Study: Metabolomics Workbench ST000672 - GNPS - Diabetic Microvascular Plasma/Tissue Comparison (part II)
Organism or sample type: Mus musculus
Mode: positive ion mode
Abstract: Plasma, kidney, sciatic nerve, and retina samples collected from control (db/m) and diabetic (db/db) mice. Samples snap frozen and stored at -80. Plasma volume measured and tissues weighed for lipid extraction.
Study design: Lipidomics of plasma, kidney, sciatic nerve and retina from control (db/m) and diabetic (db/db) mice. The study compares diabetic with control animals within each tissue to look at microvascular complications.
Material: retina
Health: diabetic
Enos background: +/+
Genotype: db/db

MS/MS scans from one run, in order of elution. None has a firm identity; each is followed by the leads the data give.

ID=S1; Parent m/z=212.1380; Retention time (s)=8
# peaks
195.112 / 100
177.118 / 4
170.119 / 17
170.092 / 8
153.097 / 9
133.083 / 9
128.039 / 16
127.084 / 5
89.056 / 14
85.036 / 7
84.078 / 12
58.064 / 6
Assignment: Losses from the precursor: NH3 to 195.112. Formula candidates: C10H18N3O2+ (33% of fragment height). The first would be C10H17N3O2 as [M+H]+. Under C10H18N3O2+: fragments: 195.112 C10H15N2O2+, 170.092 C7H12N3O2+, 58.064 C3H8N+.

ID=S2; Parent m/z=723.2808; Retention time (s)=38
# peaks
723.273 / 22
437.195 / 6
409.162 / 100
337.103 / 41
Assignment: Formula candidates: C30H47N2O18+ (94% of fragment height).

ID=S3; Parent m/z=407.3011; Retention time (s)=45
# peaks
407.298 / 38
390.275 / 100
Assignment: Losses from the precursor: NH3 to 390.275. Formula candidates: C22H39N4O3+ (45% of fragment height). The first would be C22H38N4O3 as [M+H]+.

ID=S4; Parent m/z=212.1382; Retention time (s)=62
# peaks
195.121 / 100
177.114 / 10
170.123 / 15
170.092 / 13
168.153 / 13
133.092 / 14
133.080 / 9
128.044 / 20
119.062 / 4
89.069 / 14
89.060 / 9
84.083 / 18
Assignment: Losses from the precursor: C3H6 to 170.092. Small ions: 89.060 C4H9O2+.

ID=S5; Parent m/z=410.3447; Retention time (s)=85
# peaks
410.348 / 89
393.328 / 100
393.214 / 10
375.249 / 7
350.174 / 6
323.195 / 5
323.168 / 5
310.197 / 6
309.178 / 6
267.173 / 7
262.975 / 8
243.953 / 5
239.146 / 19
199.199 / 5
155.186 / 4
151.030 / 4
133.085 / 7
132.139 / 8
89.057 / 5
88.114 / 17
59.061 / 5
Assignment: Composition C21H48NO6+; not identified further. A better scan would help confirm this.

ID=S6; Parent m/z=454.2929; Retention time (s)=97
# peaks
454.291 / 100 "C21H45NO7P+ (precursor)"
436.283 / 23 "C21H43NO6P+ loss of H2O"
413.261 / 3
393.245 / 5
367.191 / 2 "C16H32O7P+ loss of C5H13N"
313.273 / 59 "C19H37O3+"
282.278 / 5 "C18H36NO+"
88.115 / 3
Assignment: A weak lead: LPE 16:0, C21H44NO7P, [M+H]+. Estimated probability 0.59.

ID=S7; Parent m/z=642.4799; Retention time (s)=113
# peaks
642.478 / 100 "C32H68NO11+ (precursor)"
625.450 / 14 "C32H65O11+ loss of NH3"
624.417 / 2
255.231 / 40 "C16H31O2+"
Assignment: [M+NH4]+ of C32H64O11; probably CCCCCCCCCCCCCC(=O)OCCOCCOCCOCCOCCOCCOCCOCCOCCO or a near isomer. Class: Fatty Acyls. Estimated probability 0.70.
Candidates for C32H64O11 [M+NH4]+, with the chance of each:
  CCCCCCCCCCCCCC(=O)OCCOCCOCCOCCOCCOCCOCCOCCOCCO, p=70%
  other, p=30%

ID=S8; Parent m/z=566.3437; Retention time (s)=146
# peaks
566.342 / 100 "C27H53NO9P+ (precursor)"
548.357 / 6
548.322 / 4
506.285 / 11 "C24H45NO8P+ loss of C3H8O"
425.325 / 73 "C25H45O5+"
341.310 / 3
310.311 / 5 "C20H40NO+"
184.074 / 4
102.127 / 3 "C6H16N+"
Assignment: A weak lead: PE 22:1;O, C27H52NO9P, [M+H]+. A better scan would help confirm this. Estimated probability 0.62.

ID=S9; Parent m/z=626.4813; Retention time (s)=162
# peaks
626.482 / 100 "C32H68NO10+ (precursor)"
609.459 / 19 "C32H65O10+ loss of NH3"
608.342 / 6
516.276 / 13
467.334 / 5
283.263 / 65 "C18H35O2+"
268.296 / 7
Assignment: [M+NH4]+ of C32H64O10; a weak lead is CCCCCCCCCCCCCCCC(=O)OCCOCCOCCOCCOCCOCCOCCOCCO or something close to it. Estimated probability 0.68.
Candidates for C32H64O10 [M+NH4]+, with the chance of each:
  CCCCCCCCCCCCCCCC(=O)OCCOCCOCCOCCOCCOCCOCCOCCO, p=68%
  other, p=32%

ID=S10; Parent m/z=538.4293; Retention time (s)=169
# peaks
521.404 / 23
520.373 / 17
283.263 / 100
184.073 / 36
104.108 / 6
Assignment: Losses from the precursor: NH3 to 521.404. Small ions: 104.108 C5H14NO+.

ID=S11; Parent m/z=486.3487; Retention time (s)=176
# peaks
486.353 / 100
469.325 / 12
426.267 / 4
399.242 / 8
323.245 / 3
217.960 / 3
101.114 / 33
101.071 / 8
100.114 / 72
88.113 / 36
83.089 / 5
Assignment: Losses from the precursor: NH3 to 469.325. Small ions: 101.071 C4H9N2O+, 88.113 C5H14N+.

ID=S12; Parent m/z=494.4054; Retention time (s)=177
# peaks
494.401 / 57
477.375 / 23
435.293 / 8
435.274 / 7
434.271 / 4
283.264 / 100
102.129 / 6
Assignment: Likely formula C26H52O7 ([M+NH4]+, ion C26H56NO7+).

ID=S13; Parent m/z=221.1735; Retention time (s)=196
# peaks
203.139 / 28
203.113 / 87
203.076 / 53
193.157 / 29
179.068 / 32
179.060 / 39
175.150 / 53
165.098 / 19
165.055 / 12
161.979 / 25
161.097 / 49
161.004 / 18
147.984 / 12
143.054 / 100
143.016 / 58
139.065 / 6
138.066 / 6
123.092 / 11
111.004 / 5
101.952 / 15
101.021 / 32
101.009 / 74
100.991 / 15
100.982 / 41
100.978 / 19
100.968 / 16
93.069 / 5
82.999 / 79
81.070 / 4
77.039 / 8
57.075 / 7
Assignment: Unassigned.

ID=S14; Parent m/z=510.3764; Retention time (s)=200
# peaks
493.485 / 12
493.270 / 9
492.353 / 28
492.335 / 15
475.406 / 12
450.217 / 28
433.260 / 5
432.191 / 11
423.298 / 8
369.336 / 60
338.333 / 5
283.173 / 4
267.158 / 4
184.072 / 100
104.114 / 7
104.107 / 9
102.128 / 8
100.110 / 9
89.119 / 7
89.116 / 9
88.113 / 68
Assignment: Small ions: 104.107 C5H14NO+, 102.128 C6H16N+, 88.113 C5H14N+.

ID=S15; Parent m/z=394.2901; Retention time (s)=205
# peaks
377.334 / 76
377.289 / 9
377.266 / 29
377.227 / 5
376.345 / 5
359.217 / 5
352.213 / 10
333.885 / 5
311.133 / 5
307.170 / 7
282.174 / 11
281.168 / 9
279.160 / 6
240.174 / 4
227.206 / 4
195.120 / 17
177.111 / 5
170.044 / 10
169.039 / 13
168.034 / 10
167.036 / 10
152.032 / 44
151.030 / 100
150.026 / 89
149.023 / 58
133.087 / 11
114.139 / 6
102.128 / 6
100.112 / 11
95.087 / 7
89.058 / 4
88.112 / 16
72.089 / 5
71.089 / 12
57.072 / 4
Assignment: Losses from the precursor: NH3 to 377.266. Small ions: 102.128 C6H16N+, 100.112 C6H14N+, 88.112 C5H14N+.

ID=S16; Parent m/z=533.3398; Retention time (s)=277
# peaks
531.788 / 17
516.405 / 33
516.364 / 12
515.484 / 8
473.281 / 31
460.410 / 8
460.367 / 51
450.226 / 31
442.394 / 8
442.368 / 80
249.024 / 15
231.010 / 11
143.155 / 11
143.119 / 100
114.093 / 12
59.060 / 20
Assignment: Small ions: 143.155 C8H19N2+, 143.119 C7H15N2O+, 59.060 C2H7N2+.
